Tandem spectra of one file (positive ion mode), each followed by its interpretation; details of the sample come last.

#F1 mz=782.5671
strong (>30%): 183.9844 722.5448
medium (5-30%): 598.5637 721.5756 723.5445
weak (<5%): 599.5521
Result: Tentative composition C44H81NO8P+. A better scan would help confirm this. Some main peaks are unassigned, so the spectrum may be mixed. RT 53.3 min.

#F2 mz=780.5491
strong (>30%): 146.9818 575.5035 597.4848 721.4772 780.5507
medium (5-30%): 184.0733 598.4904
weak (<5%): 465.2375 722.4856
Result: Losses from the precursor: C3H9N to 721.4772. Ion C42H80NNaO8P+, likely [M+Na]+ of C42H80NO8P; structure open. Class: Glycerophospholipids. Confidence 0.83. RT 53.0 min.

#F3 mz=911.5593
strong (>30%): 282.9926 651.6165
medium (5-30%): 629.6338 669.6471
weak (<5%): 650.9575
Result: The ion is C47H85NaO13P+. A better scan would help confirm this. RT 51.4 min.

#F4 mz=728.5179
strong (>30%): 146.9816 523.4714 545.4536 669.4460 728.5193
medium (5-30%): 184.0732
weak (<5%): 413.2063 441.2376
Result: Losses from the precursor: C3H9N to 669.4460. Ion C38H76NNaO8P+, likely [M+Na]+ of C38H76NO8P; structure open. Class: Glycerophospholipids. Confidence 0.90. RT 51.6 min.

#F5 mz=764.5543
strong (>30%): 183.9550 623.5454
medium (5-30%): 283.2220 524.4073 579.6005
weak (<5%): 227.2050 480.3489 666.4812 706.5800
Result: Tentatively the lipid PC O-36:6 (C44H78NO7P, [M+H]+). A better scan would help confirm this. Confidence 0.67. RT 52.2 min.

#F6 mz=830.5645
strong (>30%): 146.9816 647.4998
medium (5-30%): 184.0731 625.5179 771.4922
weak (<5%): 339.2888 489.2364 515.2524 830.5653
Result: Losses from the precursor: C3H9N to 771.4922. Ion C46H82NNaO8P+, likely [M+Na]+ of C46H82NO8P; structure open. Confidence 0.78. RT 53.3 min.

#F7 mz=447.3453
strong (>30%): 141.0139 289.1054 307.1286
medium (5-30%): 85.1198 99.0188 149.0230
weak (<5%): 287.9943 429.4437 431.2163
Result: Tentative composition C28H47O4+. A better scan would help confirm this. Some main peaks are unassigned, so the spectrum may be mixed. RT 53.5 min.

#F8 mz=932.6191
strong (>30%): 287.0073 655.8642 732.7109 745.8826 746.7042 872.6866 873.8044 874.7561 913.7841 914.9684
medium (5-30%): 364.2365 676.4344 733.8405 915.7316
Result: Tentative composition C49H91NO13P+. A better scan would help confirm this. Some main peaks are unassigned, so the spectrum may be mixed. RT 52.6 min.

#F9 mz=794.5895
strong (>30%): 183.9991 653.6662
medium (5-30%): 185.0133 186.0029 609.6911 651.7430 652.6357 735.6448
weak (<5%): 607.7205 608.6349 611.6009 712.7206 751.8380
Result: Tentative composition C42H85NO10P+. RT 53.3 min.

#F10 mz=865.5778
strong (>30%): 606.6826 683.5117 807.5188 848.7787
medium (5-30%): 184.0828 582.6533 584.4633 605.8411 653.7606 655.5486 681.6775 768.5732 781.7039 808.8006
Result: Tentative composition C45H86O13P+. This ion alone may not settle the call. Some main peaks are unassigned, so the spectrum may be mixed. RT 52.7 min.

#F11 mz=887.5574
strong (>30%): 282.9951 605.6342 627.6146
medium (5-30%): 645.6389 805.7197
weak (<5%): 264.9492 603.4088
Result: Tentative composition C45H85NaO13P+. A better scan would help confirm this. RT 52.9 min.

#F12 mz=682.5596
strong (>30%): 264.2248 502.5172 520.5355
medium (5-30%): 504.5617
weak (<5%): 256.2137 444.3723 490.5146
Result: Reads as inorganic or metal-containing ion. Confidence 0.80. RT 52.3 min.

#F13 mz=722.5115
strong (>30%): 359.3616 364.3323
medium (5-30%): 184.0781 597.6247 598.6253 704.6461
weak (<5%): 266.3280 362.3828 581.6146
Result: The ion is C41H73NO7P+. Class: Glycerophospholipids. A better scan would help confirm this. Confidence 0.98. RT 53.1 min.

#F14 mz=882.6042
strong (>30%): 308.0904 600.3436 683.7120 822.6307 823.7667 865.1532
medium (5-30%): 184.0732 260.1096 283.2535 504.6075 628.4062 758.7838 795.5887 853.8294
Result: Tentative composition C45H89NO13P+. RT 52.5 min.

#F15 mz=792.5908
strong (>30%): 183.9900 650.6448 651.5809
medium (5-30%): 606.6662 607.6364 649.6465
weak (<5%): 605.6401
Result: Tentative composition C46H83NO7P+. A better scan would help confirm this. Some main peaks are unassigned, so the spectrum may be mixed. RT 53.4 min.

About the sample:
Species: Homo sapiens
Instrument: LTQ Orbitrap Velos
Preparation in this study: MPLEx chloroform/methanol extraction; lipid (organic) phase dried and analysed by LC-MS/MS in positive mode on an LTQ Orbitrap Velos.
Run details: time: 7 hours; material: Calu-3 2B4 cells; treatment: mock infection; method: lipidomics, positive mode
Data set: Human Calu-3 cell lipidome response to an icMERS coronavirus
